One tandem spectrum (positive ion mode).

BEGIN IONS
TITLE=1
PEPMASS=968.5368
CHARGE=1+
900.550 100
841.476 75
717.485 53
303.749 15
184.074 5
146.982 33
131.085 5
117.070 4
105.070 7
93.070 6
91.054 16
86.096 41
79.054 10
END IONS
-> By mass alone: 131.085 C10H11+, 105.070 C8H9+, 93.070 C7H9+, 91.054 C7H7+, 86.096 C5H12N+, 79.054 C6H7+. Often a marker: 91.054 (benzyl or tropylium); isomers are possible. Elutes at 10.9 min. CE 40.

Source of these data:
Organism or sample type: Homo sapiens
Mass spectrometer: Thermo Q Exactive HF-X Orbitrap
Material: monocytes (cultured cells)
Treatment: beta-glucan
Method: reversed phase C18, positive mode
This injection: sample source: Cultured cells; chromatography: Reversed phase; ACQUITY UPLC BEH C18 (100 x 2.1mm,1.7um)
Title: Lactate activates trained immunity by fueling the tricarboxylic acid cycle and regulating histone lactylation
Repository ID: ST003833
